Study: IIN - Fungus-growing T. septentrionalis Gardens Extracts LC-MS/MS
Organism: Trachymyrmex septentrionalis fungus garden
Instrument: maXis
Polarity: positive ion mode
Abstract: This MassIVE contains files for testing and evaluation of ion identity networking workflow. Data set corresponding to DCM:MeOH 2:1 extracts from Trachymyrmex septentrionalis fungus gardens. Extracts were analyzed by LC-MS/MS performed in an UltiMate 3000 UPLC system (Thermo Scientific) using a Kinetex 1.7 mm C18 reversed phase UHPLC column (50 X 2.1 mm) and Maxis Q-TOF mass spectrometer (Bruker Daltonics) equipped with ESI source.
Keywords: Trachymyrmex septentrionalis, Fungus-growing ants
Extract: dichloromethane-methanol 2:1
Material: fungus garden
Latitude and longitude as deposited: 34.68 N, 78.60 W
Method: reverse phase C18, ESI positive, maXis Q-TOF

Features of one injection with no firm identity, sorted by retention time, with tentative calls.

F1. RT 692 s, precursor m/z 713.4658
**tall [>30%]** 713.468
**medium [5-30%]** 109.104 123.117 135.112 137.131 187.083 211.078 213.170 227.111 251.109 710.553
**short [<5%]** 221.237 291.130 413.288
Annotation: Low-mass fragments fit 135.112 C5H15N2O2+, 123.117 C9H15+. Formula: undetermined. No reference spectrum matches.

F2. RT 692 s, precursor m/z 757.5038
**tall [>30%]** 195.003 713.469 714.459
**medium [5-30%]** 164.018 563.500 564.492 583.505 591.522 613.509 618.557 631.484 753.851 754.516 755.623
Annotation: Ion formula probably C39H75NaO10P+.
Fragment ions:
  m/z 195.003 C3H9NaO6P+
  m/z 583.505 C37H68NaO3+
  m/z 631.484 C37H69NaO4P+

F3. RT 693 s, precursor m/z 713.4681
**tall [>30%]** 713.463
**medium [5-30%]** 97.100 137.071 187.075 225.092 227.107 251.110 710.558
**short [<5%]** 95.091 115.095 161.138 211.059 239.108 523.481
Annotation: Low-mass fragments fit 97.100 C7H13+. Formula: undetermined. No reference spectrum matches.

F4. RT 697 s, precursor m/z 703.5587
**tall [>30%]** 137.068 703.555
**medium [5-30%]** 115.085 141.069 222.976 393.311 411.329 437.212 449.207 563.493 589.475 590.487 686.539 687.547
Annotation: Formula: undetermined. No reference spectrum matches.

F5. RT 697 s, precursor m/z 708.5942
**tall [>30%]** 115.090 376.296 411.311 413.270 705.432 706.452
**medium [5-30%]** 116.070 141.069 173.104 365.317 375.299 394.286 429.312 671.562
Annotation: Low-mass fragments fit 141.069 C11H9+, 116.070 C5H10NO2+. Formula: undetermined. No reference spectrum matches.

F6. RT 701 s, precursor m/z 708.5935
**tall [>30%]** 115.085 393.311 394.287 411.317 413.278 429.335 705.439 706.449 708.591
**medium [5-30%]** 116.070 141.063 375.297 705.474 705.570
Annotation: Low-mass fragments fit 116.070 C5H10NO2+. Formula: undetermined. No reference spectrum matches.

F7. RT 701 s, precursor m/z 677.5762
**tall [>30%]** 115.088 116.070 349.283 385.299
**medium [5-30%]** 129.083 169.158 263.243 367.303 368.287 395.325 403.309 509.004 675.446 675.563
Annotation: Low-mass fragments fit 116.070 C5H10NO2+, 115.088 C5H11N2O+. Formula: undetermined. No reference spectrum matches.

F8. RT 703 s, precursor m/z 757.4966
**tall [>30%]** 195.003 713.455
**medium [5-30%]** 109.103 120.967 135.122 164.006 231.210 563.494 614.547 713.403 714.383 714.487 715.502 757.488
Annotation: Ion formula probably C39H75NaO10P+.

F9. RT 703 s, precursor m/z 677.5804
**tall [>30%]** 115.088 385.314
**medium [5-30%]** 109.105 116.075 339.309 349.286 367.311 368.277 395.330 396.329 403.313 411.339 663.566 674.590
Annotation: Formula: undetermined. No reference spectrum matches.

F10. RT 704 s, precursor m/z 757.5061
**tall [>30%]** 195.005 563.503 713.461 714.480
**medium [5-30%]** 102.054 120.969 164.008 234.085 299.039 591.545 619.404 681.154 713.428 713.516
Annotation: Neutral losses: CO2 to 713.516. Low-mass fragments fit 102.054 C4H8NO2+. Formula: undetermined. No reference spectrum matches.

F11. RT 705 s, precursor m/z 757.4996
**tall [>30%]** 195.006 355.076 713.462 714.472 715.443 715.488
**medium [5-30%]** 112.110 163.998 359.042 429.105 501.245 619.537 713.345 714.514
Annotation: Ion formula probably C39H75NaO10P+. A better scan would help confirm this.

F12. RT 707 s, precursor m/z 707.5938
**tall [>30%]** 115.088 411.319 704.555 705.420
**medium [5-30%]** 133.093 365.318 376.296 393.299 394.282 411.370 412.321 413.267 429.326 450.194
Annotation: Low-mass fragments fit 115.088 C5H11N2O+. Formula: undetermined. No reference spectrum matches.

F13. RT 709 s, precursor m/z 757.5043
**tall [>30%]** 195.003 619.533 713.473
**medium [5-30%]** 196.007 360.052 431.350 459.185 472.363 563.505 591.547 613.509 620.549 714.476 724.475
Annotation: Ion formula probably C39H75NaO10P+.

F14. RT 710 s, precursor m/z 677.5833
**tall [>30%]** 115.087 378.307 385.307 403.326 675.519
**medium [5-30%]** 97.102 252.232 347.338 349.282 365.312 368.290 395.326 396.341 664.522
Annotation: Low-mass fragments fit 115.087 C5H11N2O+, 97.102 C7H13+. Formula: undetermined. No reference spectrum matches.

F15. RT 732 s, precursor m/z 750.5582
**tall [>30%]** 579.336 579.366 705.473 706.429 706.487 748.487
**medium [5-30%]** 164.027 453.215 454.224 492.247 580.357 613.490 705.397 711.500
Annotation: Formula: undetermined. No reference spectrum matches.

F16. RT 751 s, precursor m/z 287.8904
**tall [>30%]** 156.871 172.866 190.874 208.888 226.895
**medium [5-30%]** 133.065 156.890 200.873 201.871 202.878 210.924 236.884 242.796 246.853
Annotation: Ion formula probably C4H5Cl2KNO5S+. A better scan would help confirm this.

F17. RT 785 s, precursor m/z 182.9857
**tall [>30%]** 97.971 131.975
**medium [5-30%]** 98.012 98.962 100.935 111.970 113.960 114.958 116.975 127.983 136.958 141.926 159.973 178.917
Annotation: Reads as inorganic or metal-containing ion. Confidence 0.80.

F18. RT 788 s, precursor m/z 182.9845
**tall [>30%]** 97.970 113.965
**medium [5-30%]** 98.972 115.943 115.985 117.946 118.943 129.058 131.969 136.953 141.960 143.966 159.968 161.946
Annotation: Reads as inorganic or metal-containing ion. Confidence 0.80.
